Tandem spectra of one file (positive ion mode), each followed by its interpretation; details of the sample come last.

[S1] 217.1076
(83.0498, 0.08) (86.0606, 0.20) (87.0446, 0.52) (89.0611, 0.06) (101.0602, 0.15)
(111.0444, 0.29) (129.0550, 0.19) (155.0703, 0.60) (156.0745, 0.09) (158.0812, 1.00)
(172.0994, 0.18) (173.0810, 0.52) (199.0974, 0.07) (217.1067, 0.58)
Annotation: Ion formula C10H17O5+; adduct and structure open. This scan alone may not settle the call. Estimated probability 0.97. RT = 160 s.
Assigned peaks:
- 83.0498 C5H7O+
- 87.0446 C4H7O2+
- 101.0602 C5H9O2+
- 111.0444 C6H7O2+
- 129.0550 C6H9O3+ (loss of C4H8O2)
- 155.0703 C8H11O3+ (loss of C2H6O2)
- 173.0810 C8H13O4+ (loss of C2H4O)
- 199.0974 C10H15O4+ (loss of H2O)
- 217.1067 precursor

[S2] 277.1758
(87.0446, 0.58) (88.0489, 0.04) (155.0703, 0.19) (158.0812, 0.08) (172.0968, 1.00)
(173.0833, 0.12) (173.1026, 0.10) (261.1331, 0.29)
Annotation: Tentative composition C12H25N2O5+. Estimated probability 0.90. RT = 157 s.
Assigned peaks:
- 87.0446 C4H7O2+
- 158.0812 C7H12NO3+
- 172.0968 C8H14NO3+
- 173.0833 C11H11NO+•

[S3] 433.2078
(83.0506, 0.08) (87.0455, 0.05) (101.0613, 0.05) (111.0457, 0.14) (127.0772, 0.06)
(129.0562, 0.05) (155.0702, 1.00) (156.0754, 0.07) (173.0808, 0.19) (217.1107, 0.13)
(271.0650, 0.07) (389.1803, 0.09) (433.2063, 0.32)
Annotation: Tentatively Lactone G (AA-DEG), O=C1CCCCC(=O)OCCOCCO1 (C10H16O5, [2M+H]+). This ion alone may not settle the call. Estimated probability 0.57. RT = 166 s.
Assigned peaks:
- 155.0702 C8H11O3+
- 173.0808 C8H13O4+
- 389.1803 C18H29O9+ (loss of C2H4O)
- 433.2063 precursor

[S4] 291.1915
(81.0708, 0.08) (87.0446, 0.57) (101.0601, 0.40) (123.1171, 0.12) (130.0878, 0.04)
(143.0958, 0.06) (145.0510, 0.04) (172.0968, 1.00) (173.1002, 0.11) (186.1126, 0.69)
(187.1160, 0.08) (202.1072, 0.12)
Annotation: Ranked ion formulas (unconfirmed): C13H27N2O5+ (score 0.62, explains 64%). Top candidate: [M+H]+ of C13H26N2O5. Under C13H27N2O5+: peaks explained: 202.1072 C9H16NO4+, 186.1126 C9H16NO3+, 172.0968 C8H14NO3+, 145.0510 C6H9O4+, 123.1171 C9H15+, 101.0601 C5H9O2+, 87.0446 C4H7O2+, 81.0708 C6H9+. RT = 159 s

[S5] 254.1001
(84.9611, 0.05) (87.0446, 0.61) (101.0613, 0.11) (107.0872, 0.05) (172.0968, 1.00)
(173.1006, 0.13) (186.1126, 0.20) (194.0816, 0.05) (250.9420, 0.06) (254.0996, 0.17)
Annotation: Tentatively 2-[acetyl(2-acetyloxyethyl)amino]ethyl acetate, CC(=O)OCCN(CCOC(C)=O)C(C)=O (C10H17NO5, [M+Na]+). Estimated probability 0.63. RT = 160 s.
Assigned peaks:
- 87.0446 C4H7O2+
- 172.0968 C8H14NO3+ (loss of C2H3NaO2)
- 186.1126 C9H16NO3+ (loss of CHNaO2)
- 194.0816 C10H12NO3+ (loss of H5NaO2)
- 254.0996 precursor
Candidates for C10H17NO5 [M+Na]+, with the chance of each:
- 2-[acetyl(2-acetyloxyethyl)amino]ethyl acetate, CC(=O)OCCN(CCOC(C)=O)C(C)=O 0.63
- other 0.37

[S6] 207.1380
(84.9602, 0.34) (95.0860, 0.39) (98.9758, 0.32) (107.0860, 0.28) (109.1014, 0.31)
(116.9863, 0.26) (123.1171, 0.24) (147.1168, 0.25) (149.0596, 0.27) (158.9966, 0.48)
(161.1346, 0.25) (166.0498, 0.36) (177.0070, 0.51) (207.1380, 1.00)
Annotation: Ion formula C13H19O2+; adduct and structure open. RT = 158 s

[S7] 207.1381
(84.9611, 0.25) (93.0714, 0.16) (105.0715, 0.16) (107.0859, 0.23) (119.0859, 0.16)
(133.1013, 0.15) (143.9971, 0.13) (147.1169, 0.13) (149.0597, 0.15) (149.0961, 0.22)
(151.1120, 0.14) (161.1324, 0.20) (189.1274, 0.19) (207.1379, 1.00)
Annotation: Ion C13H19O2+, likely [M+H]+ of C13H18O2; structure open. Estimated probability 0.84. RT = 164 s.
Assigned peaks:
- 107.0859 C8H11+
- 119.0859 C9H11+ (loss of C4H8O2)
- 133.1013 C10H13+ (loss of C3H6O2)
- 147.1169 C11H15+ (loss of C2H4O2)
- 149.0597 C9H9O2+ (loss of C4H10)
- 149.0961 C10H13O+ (loss of C3H6O)
- 151.1120 C10H15O+ (loss of C3H4O)
- 161.1324 C12H17+ (loss of CH2O2)
- 189.1274 C13H17O+ (loss of H2O)
- 207.1379 precursor

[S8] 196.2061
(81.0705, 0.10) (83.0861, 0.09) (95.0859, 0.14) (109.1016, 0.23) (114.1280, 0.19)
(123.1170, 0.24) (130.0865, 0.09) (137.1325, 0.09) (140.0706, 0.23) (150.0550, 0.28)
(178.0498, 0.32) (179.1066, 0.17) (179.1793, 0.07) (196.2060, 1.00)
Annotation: Ion formula C13H26N+; adduct and structure open. This scan alone may not settle the call. RT = 160 s

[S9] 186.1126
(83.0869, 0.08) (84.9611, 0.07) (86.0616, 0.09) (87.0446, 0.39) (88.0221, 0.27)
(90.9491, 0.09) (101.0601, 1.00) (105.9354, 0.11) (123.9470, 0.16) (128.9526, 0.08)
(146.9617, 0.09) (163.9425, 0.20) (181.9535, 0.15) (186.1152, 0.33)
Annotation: Tentative composition C9H16NO3+. Estimated probability 0.78. RT = 163 s.
Assigned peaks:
- 87.0446 C4H7O2+ (loss of C5H9NO)
- 101.0601 C5H9O2+ (loss of C4H7NO)
- 186.1152 precursor

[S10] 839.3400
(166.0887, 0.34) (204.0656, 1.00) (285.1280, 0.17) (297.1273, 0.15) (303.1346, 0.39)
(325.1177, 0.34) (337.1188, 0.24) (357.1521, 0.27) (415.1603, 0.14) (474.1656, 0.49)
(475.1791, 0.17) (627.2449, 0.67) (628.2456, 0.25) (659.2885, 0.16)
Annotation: Likely Ep-PxB-2, COC(=O)C1C(=O)c2c([nH]c(Cc3[nH]c(C=O)c(C)c3CCOC3OC(CO)C(O)C(O)C3O)c2C)C1c1[nH]c(C=C2NC(=O)C(C(O)CO)=C2C)c(C)c1CCC(=O)O or a close isomer (C41H50N4O15, [M+H]+). Class: Tetrapyrroles and derivatives. Estimated probability 0.89. RT = 160 s.
Assigned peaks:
- 204.0656 C11H10NO3+
- 285.1280 C21H17O+
- 297.1273 C22H17O+
- 303.1346 C16H19N2O4+
- 325.1177 C18H17N2O4+
- 337.1188 C19H17N2O4+
- 357.1521 C12H25N2O10+
- 415.1603 C19H27O10+
- 474.1656 C26H24N3O6+
Candidates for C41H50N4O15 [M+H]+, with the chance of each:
- Ep-PxB-2, COC(=O)C1C(=O)c2c([nH]c(Cc3[nH]c(C=O)c(C)c3CCOC3OC(CO)C(O)C(O)C3O)c2C)C1c1[nH]c(C=C2NC(=O)C(C(O)CO)=C2C)c(C)c1CCC(=O)O 0.47
- other 0.53

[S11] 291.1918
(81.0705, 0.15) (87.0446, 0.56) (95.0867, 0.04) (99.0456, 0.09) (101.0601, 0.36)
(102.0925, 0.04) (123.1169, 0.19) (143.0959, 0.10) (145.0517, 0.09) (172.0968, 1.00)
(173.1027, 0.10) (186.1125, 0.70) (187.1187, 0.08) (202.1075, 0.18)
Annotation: Ranked ion formulas (unconfirmed): C13H27N2O5+ (score 0.33, explains 70%). By mass alone: 123.1169 C9H15+, 101.0601 C5H9O2+, 87.0446 C4H7O2+, 81.0705 C6H9+. RT = 174 s

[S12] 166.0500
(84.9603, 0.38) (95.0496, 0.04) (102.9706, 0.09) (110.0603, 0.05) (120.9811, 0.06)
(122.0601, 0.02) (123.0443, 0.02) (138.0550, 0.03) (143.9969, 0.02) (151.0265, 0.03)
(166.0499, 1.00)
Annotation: Probably not a sample metabolite as such: calcium adduct ion, CaC2H12N3O3+. Estimated probability 0.59. RT = 157 s

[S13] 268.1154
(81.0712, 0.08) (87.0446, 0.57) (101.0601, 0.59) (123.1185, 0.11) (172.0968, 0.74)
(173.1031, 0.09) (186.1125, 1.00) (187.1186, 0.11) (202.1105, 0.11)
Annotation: Ion C11H19NNaO5+, likely [M+Na]+ of C11H19NO5; structure open. This ion alone may not settle the call. Estimated probability 0.85. RT = 158 s.
Assigned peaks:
- 87.0446 C4H7O2+
- 101.0601 C5H9O2+
- 172.0968 C8H14NO3+ (loss of C3H5NaO2)
- 186.1125 C9H16NO3+ (loss of C2H3NaO2)

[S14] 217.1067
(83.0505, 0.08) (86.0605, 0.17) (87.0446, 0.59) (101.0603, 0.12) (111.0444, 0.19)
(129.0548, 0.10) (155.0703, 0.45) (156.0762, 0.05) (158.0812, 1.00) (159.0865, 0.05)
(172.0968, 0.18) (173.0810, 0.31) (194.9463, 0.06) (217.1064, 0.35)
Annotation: Ion formula C10H17O5+; adduct and structure open. May be an in-source fragment. Estimated probability 0.96. RT = 175 s.
Assigned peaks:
- 87.0446 C4H7O2+
- 101.0603 C5H9O2+
- 111.0444 C6H7O2+
- 129.0548 C6H9O3+ (loss of C4H8O2)
- 155.0703 C8H11O3+ (loss of C2H6O2)
- 173.0810 C8H13O4+ (loss of C2H4O)
- 217.1064 precursor

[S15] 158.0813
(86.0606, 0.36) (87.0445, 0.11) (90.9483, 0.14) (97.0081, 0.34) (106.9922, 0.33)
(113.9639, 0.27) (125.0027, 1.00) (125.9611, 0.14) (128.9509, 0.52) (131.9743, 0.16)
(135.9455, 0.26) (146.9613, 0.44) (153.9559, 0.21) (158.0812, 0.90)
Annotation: Ion formula C7H12NO3+; adduct and structure open. This ion alone may not settle the call. Much of the strong signal is not assigned to this ion. RT = 168 s

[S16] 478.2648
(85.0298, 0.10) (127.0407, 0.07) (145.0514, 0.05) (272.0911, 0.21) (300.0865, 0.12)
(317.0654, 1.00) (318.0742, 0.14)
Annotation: Tentative composition C22H40NO10+. This scan alone may not settle the call. Much of the strong signal is not assigned to this ion. RT = 171 s

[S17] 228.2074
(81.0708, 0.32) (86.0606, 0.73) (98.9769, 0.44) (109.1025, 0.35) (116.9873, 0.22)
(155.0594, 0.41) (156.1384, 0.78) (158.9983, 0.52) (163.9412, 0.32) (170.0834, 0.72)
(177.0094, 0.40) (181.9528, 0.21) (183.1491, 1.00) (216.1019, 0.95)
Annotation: Tentative composition C12H26N3O+. This scan alone may not settle the call. RT = 170 s

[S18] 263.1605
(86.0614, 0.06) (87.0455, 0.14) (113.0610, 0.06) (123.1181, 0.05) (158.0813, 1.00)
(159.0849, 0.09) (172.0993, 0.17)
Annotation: Ranked ion formulas (unconfirmed): C11H23N2O5+ (score 0.21, explains 39%). RT = 159 s

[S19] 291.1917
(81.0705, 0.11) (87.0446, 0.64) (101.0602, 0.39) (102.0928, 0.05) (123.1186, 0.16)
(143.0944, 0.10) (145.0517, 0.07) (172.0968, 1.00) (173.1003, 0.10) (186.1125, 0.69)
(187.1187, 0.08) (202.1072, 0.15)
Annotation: Ranked ion formulas (unconfirmed): C13H27N2O5+ (score 0.59, explains 68%). Top candidate: [M+H]+ of C13H26N2O5. Under C13H27N2O5+: main product ions: 202.1072 C9H16NO4+, 186.1125 C9H16NO3+, 172.0968 C8H14NO3+, 101.0602 C5H9O2+, 87.0446 C4H7O2+, 81.0705 C6H9+. RT = 165 s

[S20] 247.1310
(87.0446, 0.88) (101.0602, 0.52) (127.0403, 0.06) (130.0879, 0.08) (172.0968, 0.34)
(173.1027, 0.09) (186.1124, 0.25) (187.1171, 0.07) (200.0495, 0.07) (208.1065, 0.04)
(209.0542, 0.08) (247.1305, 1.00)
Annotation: Ion C13H20NaO3+, likely [M+Na]+ of C13H20O3; structure open. This ion alone may not settle the call. Estimated probability 0.82. RT = 158 s.
Assigned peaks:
- 87.0446 C4H7O2+
- 101.0602 C5H9O2+
- 127.0403 C6H7O3+
- 247.1305 precursor

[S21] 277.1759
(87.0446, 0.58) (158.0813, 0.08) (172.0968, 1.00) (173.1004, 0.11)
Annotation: Tentative composition C12H25N2O5+. Estimated probability 0.90. RT = 175 s.
Assigned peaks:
- 87.0446 C4H7O2+
- 158.0813 C7H12NO3+
- 172.0968 C8H14NO3+

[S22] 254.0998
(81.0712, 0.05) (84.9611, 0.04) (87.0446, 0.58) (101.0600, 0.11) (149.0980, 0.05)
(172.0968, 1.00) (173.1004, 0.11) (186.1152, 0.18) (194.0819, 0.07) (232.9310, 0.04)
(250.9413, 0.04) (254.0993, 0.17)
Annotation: Tentatively 2-[acetyl(2-acetyloxyethyl)amino]ethyl acetate, CC(=O)OCCN(CCOC(C)=O)C(C)=O (C10H17NO5, [M+Na]+). Estimated probability 0.62. RT = 166 s.
Assigned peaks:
- 87.0446 C4H7O2+
- 101.0600 C5H9O2+
- 172.0968 C8H14NO3+ (loss of C2H3NaO2)
- 194.0819 C10H12NO3+ (loss of H5NaO2)
- 254.0993 precursor
Candidates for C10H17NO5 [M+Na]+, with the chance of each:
- 2-[acetyl(2-acetyloxyethyl)amino]ethyl acetate, CC(=O)OCCN(CCOC(C)=O)C(C)=O 0.62
- other 0.38

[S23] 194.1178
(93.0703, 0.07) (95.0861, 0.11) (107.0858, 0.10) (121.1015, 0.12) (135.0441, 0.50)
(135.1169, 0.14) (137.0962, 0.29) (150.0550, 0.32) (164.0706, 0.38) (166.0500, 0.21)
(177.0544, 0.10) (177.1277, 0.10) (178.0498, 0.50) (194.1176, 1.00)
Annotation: Ion formula C11H16NO2+; adduct and structure open. Estimated probability 0.99. RT = 168 s.
Assigned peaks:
- 93.0703 C7H9+
- 95.0861 C7H11+ (loss of C4H5NO2)
- 107.0858 C8H11+ (loss of C3H5NO2)
- 121.1015 C9H13+ (loss of C2H3NO2)
- 135.0441 C8H7O2+ (loss of C3H9N)
- 135.1169 C10H15+ (loss of CHNO2)
- 137.0962 C9H13O+ (loss of C2H3NO)
- 150.0550 C8H8NO2+ (loss of C3H8)
- 164.0706 C9H10NO2+ (loss of C2H6)
- 194.1176 precursor

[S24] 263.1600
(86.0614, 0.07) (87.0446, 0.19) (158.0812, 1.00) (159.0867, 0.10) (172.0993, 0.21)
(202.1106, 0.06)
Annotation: Tentative composition C11H23N2O5+. Estimated probability 0.80. RT = 169 s.
Assigned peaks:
- 87.0446 C4H7O2+
- 158.0812 C7H12NO3+
- 172.0993 C11H12N2+•
Candidates, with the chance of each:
- NCCOCCOCCNC(=O)CCCC(=O)O as [M+H]+ 0.06
- 2-(butanoylamino)-5-ethoxy-5-oxopentanoic acid, CCCC(=O)NC(CCC(=O)OCC)C(=O)O as [M+NH4]+ 0.06
- other 0.88

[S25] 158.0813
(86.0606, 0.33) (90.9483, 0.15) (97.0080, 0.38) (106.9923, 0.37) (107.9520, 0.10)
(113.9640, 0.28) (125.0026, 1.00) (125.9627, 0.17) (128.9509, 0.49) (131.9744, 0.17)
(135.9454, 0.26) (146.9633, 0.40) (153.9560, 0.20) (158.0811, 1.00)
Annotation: Ion formula C7H12NO3+; adduct and structure open. This ion alone may not settle the call. Much of the strong signal is not assigned to this ion. RT = 174 s

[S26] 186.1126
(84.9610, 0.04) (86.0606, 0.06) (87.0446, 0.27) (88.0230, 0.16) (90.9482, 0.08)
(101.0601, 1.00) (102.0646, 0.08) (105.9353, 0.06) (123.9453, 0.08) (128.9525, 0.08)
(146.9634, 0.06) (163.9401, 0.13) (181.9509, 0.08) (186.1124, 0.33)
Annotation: Tentative composition C9H16NO3+. Estimated probability 0.78. RT = 157 s.
Assigned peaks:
- 86.0606 C4H8NO+
- 87.0446 C4H7O2+ (loss of C5H9NO)
- 101.0601 C5H9O2+ (loss of C4H7NO)
- 186.1124 precursor

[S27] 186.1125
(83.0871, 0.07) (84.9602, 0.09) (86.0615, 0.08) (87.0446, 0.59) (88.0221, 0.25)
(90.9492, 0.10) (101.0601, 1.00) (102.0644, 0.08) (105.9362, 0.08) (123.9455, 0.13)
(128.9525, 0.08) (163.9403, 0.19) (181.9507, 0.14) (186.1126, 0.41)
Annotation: Tentative composition C9H16NO3+. Estimated probability 0.78. RT = 169 s.
Assigned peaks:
- 87.0446 C4H7O2+ (loss of C5H9NO)
- 101.0601 C5H9O2+ (loss of C4H7NO)
- 186.1126 precursor

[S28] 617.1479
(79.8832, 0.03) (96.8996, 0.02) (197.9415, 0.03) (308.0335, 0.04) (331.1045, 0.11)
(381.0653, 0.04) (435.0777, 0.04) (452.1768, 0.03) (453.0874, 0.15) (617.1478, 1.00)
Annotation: Tentatively kaempferol-3-O-rutinoside, CC1OC(OCC2OC(Oc3c(-c4ccc(O)cc4)oc4cc(O)cc(O)c4c3=O)C(O)C(O)C2O)C(O)C(O)C1O or a related isomer (C27H30O15, [M+Na]+). Estimated probability 0.52. RT = 164 s.
Assigned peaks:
- 331.1045 C14H19O9+
- 381.0653 C11H18NaO13+
- 617.1478 precursor
Candidates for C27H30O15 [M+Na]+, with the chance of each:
- kaempferol-3-O-rutinoside, CC1OC(OCC2OC(Oc3c(-c4ccc(O)cc4)oc4cc(O)cc(O)c4c3=O)C(O)C(O)C2O)C(O)C(O)C1O 0.52
- Datiscetin-3-O-rutinoside, CC1OC(OCC2OC(Oc3c(-c4ccccc4O)oc4cc(O)cc(O)c4c3=O)C(O)C(O)C2O)C(O)C(O)C1O 0.06
- Kaempferol-7-O-neohesperidoside, CC1OC(OC2C(Oc3c(-c4ccc(O)cc4)oc4cc(O)cc(O)c4c3=O)OC(CO)C(O)C2O)C(O)C(O)C1O 0.05
- CC1OC(Oc2c(-c3ccc(O)cc3)oc3cc(O)cc(O)c3c2=O)C(O)C(OC2OC(CO)C(O)C(O)C2O)C1O 0.04
- other 0.33

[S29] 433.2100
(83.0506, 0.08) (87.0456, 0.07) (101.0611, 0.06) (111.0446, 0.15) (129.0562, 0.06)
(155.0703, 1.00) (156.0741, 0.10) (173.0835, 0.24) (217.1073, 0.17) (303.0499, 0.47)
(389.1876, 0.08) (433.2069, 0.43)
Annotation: Tentatively 1,4,7,14,17,20-hexaoxacyclohexacosane-8,13,21,26-tetrone, O=C1CCCCC(=O)OCCOCCOC(=O)CCCCC(=O)OCCOCCO1 (C20H32O10, [M+H]+). Estimated probability 0.53. RT = 159 s.
Assigned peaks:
- 111.0446 C6H7O2+
- 155.0703 C8H11O3+
- 217.1073 C10H17O5+
- 433.2069 precursor
Candidates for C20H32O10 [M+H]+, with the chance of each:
- 1,4,7,14,17,20-hexaoxacyclohexacosane-8,13,21,26-tetrone, O=C1CCCCC(=O)OCCOCCOC(=O)CCCCC(=O)OCCOCCO1 0.53
- other 0.47

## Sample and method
Organism or sample type: Zea mays
Mass spectrometer: Q-Exactive
Study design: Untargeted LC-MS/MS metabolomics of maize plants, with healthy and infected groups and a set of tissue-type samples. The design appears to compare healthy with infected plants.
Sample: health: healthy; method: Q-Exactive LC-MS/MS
Project: 3D-Maize I
